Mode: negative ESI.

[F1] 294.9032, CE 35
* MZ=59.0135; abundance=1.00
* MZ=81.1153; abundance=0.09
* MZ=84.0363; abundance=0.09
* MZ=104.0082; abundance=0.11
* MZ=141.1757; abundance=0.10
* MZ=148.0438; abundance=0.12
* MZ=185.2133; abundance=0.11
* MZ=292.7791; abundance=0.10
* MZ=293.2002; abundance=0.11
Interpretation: Probably not a sample metabolite as such: salt cluster ion, C4H6O8ClK2-. This scan alone may not settle the call. RT = 645 s

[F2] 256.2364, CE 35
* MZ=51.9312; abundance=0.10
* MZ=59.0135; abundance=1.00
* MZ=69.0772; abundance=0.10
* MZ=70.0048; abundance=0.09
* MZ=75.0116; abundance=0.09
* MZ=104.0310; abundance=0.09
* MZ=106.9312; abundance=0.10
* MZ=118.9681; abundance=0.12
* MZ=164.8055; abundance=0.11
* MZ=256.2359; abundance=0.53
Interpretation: Ion C16H31O2-, likely [M-H]- of C16H32O2; structure open. What was isolated is the M+1 isotope of that ion. RT = 645 s

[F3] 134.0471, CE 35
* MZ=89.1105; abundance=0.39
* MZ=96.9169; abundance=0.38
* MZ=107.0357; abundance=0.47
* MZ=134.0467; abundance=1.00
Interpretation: Best ion formula, uncertain: C5H4N5-. RT = 645 s

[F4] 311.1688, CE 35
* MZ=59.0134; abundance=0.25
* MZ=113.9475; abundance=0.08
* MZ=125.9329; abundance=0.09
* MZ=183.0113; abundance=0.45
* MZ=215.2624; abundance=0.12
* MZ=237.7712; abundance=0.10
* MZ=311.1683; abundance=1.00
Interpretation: Best ion formula, uncertain: C17H27O3S-. RT = 646 s.
Assigned peaks: 311.1683 precursor; 183.0113 C8H7O3S-; 59.0134 C2H3O2-
Possible structures for C17H28O3S [M-H]- (probability): 0.08 4-undecylbenzenesulfonic acid, CCCCCCCCCCCc1ccc(S(=O)(=O)O)cc1; 0.04 C11-LAS, CCCCCCC(CCCC)c1ccc(S(=O)(=O)O)cc1; 0.04 4-undecan-3-ylbenzenesulfonic acid, CCCCCCCCC(CC)c1ccc(S(=O)(=O)O)cc1; 0.84 something else

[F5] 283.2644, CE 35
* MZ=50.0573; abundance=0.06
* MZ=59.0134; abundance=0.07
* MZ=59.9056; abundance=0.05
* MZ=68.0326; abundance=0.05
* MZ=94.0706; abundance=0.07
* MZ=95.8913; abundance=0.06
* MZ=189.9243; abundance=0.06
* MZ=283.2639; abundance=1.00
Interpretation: Ion formula C18H35O2-; adduct and structure open. RT = 647 s

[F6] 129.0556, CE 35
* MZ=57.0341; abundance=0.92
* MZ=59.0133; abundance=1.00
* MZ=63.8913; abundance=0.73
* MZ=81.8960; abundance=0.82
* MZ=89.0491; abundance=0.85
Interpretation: Best ion formula, uncertain: C6H9O3-. Much of the strong signal is not assigned to this ion. RT = 647 s

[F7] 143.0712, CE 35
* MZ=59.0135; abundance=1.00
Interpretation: Ion C7H11O3-, likely [M-H]- of C7H12O3; structure open. The spectrum may be mixed. RT = 647 s.
Assigned peaks: 59.0135 C2H3O2-

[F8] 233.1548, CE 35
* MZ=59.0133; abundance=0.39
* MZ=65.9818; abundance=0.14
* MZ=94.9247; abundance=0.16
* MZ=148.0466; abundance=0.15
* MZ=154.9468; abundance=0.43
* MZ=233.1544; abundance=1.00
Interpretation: Ion formula C15H21O2-; adduct and structure open. RT = 647 s

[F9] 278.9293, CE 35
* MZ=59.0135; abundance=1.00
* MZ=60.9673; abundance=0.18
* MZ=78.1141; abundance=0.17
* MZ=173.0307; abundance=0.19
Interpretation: Probably not a sample metabolite as such: salt cluster ion, C4H6O8ClNaK-. This scan alone may not settle the call. RT = 648 s

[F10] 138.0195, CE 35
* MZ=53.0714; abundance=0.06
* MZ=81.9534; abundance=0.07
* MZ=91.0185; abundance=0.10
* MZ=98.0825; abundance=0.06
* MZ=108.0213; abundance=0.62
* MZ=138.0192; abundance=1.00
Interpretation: Ion C6H4NO3-, likely [M-H]- of C6H5NO3; structure open. RT = 648 s

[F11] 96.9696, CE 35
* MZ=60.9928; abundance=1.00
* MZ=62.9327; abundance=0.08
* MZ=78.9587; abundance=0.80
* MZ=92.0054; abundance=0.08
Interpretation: Best ion formula, uncertain: CH2ClO3-. This scan alone may not settle the call. RT = 649 s.
Assigned peaks: 78.9587 CClO2-; 60.9928 CHO3-
Possible structures (probability): 0.18 chloromethanetriol, OC(O)(O)Cl as [M-H]-; 0.03 Carbonic acid, O=C(O)O as [M+Cl]-; 0.79 something else

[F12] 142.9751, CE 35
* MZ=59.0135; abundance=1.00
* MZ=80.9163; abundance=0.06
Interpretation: Best ion formula, uncertain: C2H4ClO5-. Another ion of the same compound would help confirm this. The spectrum may be mixed. RT = 649 s

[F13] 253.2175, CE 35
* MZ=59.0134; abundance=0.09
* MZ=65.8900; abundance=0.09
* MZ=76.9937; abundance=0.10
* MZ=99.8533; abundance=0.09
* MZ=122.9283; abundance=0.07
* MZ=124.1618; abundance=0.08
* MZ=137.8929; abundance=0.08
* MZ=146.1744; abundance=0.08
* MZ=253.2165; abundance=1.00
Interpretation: Best ion formula, uncertain: C16H29O2-. RT = 649 s

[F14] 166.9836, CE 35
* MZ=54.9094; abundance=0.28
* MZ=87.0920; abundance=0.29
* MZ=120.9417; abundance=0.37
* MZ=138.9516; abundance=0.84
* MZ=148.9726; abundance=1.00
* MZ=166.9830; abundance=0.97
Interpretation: Reads as inorganic or metal-containing ion. RT = 649 s

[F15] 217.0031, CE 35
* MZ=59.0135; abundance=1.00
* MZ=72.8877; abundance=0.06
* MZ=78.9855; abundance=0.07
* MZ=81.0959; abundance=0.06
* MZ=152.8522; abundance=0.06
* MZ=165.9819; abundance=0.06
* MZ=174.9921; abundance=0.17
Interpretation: Mass differences fit C2H2O to 174.9921. Ranked ion formulas (unconfirmed): C4H11O6P2- 0.25; C5H5N4O4S- 0.11. RT = 649 s

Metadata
Source: Vibrio cholerae
Acquired on: Thermo Fusion Orbitrap
Sample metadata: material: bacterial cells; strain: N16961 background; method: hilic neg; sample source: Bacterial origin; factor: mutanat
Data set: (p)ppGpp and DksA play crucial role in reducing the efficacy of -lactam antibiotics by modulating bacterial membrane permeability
